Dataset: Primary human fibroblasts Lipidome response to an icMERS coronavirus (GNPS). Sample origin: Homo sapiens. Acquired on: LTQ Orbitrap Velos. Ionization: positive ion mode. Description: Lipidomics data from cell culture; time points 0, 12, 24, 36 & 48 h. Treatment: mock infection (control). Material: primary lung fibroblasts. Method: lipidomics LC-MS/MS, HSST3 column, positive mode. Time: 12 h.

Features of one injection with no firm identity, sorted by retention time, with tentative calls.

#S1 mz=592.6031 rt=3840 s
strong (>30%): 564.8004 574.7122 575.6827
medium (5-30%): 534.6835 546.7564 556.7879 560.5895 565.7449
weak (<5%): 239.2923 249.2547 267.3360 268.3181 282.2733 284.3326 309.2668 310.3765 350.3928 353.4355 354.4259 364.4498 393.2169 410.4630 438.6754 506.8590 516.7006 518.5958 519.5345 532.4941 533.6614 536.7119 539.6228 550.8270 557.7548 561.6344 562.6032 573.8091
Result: Ion formula C39H78NO2+; adduct and structure open. A better scan would help confirm this. Much of the strong signal is not assigned to this ion.

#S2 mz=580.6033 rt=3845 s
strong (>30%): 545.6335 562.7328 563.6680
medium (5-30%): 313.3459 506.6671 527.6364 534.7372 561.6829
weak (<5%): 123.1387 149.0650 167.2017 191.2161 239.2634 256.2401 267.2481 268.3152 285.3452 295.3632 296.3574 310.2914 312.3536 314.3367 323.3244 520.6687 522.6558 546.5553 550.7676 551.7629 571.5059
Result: Best ion formula, uncertain: C38H78NO2+. Much of the strong signal is not assigned to this ion.

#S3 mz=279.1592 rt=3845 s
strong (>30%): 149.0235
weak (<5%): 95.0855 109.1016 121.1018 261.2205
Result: [M+H]+ of C16H22O4; a weak lead is Dibutyl phthalate, CCCCOC(=O)c1ccccc1C(=O)OCCCC or something close to it. Class: Benzene and substituted derivatives. Confidence 0.52.
Candidates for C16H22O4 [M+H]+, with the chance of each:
- Dibutyl phthalate, CCCCOC(=O)c1ccccc1C(=O)OCCCC: 0.52
- Diisobutyl phthalate, CC(C)COC(=O)c1ccccc1C(=O)OCC(C)C: 0.07
- MEHP, CCCCC(CC)COC(=O)c1ccccc1C(=O)O: 0.05
- none of these: 0.36
Fragment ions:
- m/z 149.0235 C8H5O3+ (loss of C8H18O)

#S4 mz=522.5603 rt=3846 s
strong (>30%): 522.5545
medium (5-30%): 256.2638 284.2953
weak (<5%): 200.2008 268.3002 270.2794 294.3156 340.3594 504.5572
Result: Candidate ion formulas, none certain: C35H72NO+ 0.86. Top candidate: [M+H]+ of C35H71NO. Assuming C35H72NO+: main product ions: 340.3594 C22H46NO+, 294.3156 C20H40N+, 284.2953 C18H38NO+, 270.2794 C17H36NO+, 268.3002 C18H38N+, 256.2638 C16H34NO+, 200.2008 C12H26NO+.

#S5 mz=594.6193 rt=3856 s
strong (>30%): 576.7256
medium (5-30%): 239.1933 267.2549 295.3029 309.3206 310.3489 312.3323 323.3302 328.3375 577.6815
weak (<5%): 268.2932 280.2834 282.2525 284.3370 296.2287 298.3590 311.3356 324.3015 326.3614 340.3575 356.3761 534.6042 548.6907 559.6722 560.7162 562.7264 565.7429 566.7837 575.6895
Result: Best ion formula, uncertain: C39H80NO2+.

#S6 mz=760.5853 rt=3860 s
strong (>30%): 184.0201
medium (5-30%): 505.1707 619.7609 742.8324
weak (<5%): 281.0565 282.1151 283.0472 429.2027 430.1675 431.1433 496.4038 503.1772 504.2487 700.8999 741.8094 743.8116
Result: Best ion formula, uncertain: C42H83NO8P+. A better scan would help confirm this.

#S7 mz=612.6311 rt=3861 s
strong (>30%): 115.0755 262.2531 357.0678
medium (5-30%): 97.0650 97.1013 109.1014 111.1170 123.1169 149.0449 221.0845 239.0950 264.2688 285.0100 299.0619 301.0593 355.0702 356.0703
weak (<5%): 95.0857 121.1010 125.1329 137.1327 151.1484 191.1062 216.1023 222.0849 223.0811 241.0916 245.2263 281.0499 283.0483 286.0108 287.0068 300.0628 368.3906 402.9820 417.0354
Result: Small ions: 123.1169 C9H15+, 111.1170 C8H15+, 109.1014 C8H13+, 97.1013 C7H13+.

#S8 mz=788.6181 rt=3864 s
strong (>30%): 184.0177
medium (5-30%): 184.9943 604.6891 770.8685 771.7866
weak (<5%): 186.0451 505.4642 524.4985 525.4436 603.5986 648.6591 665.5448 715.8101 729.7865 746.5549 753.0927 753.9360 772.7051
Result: Best ion formula, uncertain: C44H87NO8P+. A better scan would help confirm this. Much of the strong signal is not assigned to this ion.
